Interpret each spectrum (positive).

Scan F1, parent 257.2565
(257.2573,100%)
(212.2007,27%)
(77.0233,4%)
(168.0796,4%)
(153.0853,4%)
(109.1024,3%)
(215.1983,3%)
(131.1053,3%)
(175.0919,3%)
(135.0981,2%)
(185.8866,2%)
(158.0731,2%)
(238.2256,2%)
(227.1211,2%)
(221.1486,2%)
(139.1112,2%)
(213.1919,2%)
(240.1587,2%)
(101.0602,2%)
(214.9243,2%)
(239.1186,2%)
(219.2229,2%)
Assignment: Tentative composition C15H33N2O+. This scan alone may not settle the call. Retention time: 4.1 min.
Fragment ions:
  139.1112 C9H15O+
  212.2007 C13H26NO+ loss of C2H7N
  257.2573 precursor

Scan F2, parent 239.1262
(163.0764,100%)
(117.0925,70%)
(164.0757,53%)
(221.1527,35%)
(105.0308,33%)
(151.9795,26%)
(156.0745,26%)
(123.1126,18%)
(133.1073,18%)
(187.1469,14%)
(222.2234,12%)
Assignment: Composition C13H19O4+; not identified further. This scan alone may not settle the call. Some main peaks are unassigned, so the spectrum may be mixed. Retention time: 4.1 min.

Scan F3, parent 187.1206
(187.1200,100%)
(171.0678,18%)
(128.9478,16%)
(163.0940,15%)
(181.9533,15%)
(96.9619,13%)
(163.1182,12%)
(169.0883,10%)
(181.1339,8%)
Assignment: Composition C10H16N2Na+; not identified further. This ion alone may not settle the call. Retention time: 4.3 min.

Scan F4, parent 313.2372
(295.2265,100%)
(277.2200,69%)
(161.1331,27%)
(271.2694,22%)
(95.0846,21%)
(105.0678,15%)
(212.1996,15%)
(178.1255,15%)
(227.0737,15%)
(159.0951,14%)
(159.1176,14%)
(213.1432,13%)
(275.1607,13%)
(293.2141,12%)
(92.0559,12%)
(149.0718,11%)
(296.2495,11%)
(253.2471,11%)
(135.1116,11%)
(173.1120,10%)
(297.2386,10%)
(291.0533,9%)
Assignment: Likely formula C18H32O4 ([M+H]+, ion C18H33O4+). Retention time: 4.2 min.

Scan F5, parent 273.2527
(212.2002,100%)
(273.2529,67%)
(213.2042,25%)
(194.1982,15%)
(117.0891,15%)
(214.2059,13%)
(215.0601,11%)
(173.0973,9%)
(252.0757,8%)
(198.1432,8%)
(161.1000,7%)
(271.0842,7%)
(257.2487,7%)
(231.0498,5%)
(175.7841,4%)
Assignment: Tentative composition C15H33N2O2+. This scan alone may not settle the call. Retention time: 4.1 min.
Fragment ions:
  212.2002 C13H26NO+ loss of C2H7NO
  273.2529 precursor

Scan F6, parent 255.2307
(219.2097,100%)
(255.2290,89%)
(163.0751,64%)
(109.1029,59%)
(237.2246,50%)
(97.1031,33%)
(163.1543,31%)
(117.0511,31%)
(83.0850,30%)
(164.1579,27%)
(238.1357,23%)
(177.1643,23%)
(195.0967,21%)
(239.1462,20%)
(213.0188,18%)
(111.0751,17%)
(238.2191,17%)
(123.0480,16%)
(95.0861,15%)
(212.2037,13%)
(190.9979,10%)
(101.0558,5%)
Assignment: Mass differences fit 2 H2O to 219.2097. Low-mass fragments fit 95.0861 C7H11+, 83.0850 C6H11+. Retention time: 4.1 min.

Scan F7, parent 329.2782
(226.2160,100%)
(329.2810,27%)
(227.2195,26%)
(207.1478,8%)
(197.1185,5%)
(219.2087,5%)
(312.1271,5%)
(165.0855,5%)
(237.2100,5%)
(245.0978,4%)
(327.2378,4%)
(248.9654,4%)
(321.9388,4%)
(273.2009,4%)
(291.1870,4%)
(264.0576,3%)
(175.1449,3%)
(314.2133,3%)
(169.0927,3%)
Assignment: Likely formula C18H36N2O3 ([M+H]+, ion C18H37N2O3+). This scan alone may not settle the call. Retention time: 4.3 min.
Fragment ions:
  219.2087 C16H27+
  226.2160 C14H28NO+
  329.2810 precursor

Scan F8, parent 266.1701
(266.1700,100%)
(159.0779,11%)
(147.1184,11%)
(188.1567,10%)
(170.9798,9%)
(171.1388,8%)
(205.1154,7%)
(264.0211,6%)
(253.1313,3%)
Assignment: Composition C13H25NNaO3+; not identified further. This ion alone may not settle the call. Retention time: 4.1 min.

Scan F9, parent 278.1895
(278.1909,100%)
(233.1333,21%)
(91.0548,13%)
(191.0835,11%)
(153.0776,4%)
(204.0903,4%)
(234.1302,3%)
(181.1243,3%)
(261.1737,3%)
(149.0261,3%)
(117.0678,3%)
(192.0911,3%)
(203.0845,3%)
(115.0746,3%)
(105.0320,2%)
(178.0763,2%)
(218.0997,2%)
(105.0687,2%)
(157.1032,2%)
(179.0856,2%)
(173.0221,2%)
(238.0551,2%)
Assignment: Composition C20H24N+; not identified further. Retention time: 4.1 min.

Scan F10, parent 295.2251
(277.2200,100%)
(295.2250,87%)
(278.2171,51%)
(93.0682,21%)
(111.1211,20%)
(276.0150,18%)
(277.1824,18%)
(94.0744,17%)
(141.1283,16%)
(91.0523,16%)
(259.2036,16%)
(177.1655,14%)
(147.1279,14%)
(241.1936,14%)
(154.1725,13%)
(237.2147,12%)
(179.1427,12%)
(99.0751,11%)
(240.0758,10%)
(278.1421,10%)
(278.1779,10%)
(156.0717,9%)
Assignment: Tentative composition C18H31O3+. Some main peaks are unassigned, so the spectrum may be mixed. Retention time: 4.2 min.

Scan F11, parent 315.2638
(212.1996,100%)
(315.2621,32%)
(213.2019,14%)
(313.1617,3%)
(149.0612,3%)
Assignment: Tentatively 2-[3-(decanoylamino)propyl-dimethylazaniumyl]acetate, CCCCCCCCCC(=O)NCCC[N+](C)(C)CC(=O)[O-] (C17H34N2O3, [M+H]+). Retention time: 4.0 min.
Candidates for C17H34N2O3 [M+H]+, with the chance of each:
  2-[3-(decanoylamino)propyl-dimethylazaniumyl]acetate, CCCCCCCCCC(=O)NCCC[N+](C)(C)CC(=O)[O-] 0.54
  other 0.46
Fragment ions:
  212.1996 C13H26NO+
  315.2621 precursor

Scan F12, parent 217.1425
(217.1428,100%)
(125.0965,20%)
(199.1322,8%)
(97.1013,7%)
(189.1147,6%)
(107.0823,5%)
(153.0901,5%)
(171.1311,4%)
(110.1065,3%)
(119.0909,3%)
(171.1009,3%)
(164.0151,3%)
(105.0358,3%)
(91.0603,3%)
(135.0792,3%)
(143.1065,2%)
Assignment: Likely formula C11H20O4 ([M+H]+, ion C11H21O4+). This scan alone may not settle the call. Retention time: 4.3 min.
Candidates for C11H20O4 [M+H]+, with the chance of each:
  azelaic acid monoethyl ester, CCOC(=O)CCCCCCCC(=O)O 0.33
  other 0.67
Fragment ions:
  97.1013 C7H13+
  125.0965 C8H13O+ loss of C3H8O3
  135.0792 C9H11O+ loss of C2H10O3
  143.1065 C8H15O2+ loss of C3H6O2
  153.0901 C9H13O2+ loss of C2H8O2
  171.1009 C9H15O3+ loss of C2H6O
  199.1322 C11H19O3+ loss of H2O
  217.1428 precursor

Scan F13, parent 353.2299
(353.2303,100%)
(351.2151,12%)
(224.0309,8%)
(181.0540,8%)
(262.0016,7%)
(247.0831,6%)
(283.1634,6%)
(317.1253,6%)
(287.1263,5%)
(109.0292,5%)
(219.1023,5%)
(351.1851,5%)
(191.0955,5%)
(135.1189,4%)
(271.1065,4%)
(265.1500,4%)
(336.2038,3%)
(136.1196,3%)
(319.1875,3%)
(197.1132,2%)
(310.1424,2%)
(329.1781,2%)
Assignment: Tentative composition C20H33O5+. This scan alone may not settle the call. Retention time: 4.2 min.

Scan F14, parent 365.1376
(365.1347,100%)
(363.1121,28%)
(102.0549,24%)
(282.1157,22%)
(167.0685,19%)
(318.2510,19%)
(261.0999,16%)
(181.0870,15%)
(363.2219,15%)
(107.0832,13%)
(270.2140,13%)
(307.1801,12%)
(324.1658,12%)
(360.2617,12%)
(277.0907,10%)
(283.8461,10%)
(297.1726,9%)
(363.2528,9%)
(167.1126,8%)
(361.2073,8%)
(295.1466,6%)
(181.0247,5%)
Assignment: Composition C20H22NaO5+; not identified further. This ion alone may not settle the call. Retention time: 4.1 min.

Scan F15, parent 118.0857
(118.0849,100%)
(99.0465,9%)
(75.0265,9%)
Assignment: Composition C5H12NO2+; not identified further. Retention time: 4.0 min.

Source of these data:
Organism or sample type: Homo sapiens
Acquired on: maXis
Preparation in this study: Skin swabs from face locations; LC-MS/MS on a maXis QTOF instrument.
Sample: time: day 14, 88 hours after use; material: facial skin swab; treatment: Colgate facial cleanser
Dataset: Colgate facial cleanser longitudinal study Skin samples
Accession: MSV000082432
